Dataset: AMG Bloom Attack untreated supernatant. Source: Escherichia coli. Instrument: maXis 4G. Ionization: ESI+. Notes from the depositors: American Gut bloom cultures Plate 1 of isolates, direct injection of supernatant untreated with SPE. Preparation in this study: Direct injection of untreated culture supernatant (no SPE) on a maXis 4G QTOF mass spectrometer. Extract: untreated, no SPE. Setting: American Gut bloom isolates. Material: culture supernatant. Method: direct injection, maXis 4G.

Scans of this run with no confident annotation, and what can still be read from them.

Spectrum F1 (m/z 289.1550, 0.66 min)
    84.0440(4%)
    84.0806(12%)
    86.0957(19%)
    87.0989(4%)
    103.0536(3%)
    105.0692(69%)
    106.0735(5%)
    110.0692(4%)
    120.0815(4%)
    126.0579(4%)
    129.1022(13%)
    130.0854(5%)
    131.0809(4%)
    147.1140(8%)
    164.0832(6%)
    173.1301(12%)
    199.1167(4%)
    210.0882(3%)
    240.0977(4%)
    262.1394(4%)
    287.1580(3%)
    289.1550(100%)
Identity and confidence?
Ion formula probably C16H21N2O3+.
Fragment ions: 289.1550 C16H21N2O3+ precursor | 131.0809 C5H11N2O2+ | 130.0854 C6H12NO2+ | 129.1022 C6H13N2O+ | 120.0815 C8H10N+ | 105.0692 C8H9+ | 103.0536 C8H7+ | 86.0957 C5H12N+ | 84.0806 C5H10N+ | 84.0440 C4H6NO+

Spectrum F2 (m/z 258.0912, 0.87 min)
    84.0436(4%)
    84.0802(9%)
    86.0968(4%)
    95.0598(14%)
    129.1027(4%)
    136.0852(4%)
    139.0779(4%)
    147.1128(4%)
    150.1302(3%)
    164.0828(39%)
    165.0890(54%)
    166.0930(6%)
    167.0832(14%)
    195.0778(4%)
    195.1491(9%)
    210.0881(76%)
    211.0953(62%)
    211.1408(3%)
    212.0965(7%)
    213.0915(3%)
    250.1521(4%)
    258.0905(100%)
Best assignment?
Formula candidates: C10H16N3O3S+ (score 0.56, explains 72%). If right, neutral C10H15N3O3S, [M+H]+. Under C10H16N3O3S+: fragments: 210.0881 C9H12N3O3+, 195.0778 C9H11N2O3+, 164.0828 C8H10N3O+, 129.1027 C6H13N2O+, 95.0598 C5H7N2+, 86.0968 C5H12N+, 84.0802 C5H10N+, 84.0436 C4H6NO+. Losses from the precursor: CH4S to 210.0881.

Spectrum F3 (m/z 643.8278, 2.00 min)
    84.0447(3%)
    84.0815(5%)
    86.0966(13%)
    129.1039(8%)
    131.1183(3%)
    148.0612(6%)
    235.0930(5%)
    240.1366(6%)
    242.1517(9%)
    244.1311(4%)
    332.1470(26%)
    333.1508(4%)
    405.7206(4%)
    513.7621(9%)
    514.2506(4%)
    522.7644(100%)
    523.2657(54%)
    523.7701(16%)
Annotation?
Fragments with one fitting formula: 86.0966 C5H12N+, 84.0815 C5H10N+.

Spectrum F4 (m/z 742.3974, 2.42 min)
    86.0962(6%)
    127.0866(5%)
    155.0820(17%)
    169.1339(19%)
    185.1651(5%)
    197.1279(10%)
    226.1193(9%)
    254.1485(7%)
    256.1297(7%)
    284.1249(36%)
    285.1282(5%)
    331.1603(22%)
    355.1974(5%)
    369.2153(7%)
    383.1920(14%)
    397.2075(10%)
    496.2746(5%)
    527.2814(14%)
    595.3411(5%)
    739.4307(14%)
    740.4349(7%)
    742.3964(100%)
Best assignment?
Likely formula C33H55N7O12 ([M+H]+, ion C33H56N7O12+).
Fragment ions: 742.3964 C33H56N7O12+ precursor | 595.3411 C27H51N2O12+ | 226.1193 C10H16N3O3+ | 197.1279 C10H17N2O2+ | 185.1651 C10H21N2O+ | 169.1339 C9H17N2O+ | 155.0820 C7H11N2O2+ | 127.0866 C6H11N2O+ | 86.0962 C5H12N+
Structure candidates for C33H55N7O12 [M+H]+, most likely first: 0.54 CCC(C)C(NC(=O)C(CCC(=O)O)NC(=O)CNC(=O)C1CCCN1C(=O)C(N)C(C)C)C(=O)NC(C(=O)NC(CCC(=O)O)C(=O)O)C(C)C | 0.03 CC(C)CC(NC(=O)C(CCC(=O)O)NC(=O)CNC(=O)C1CCCN1C(=O)C(N)C(C)C)C(=O)NC(C(=O)NC(CCC(=O)O)C(=O)O)C(C)C (in silico) | 0.43 other
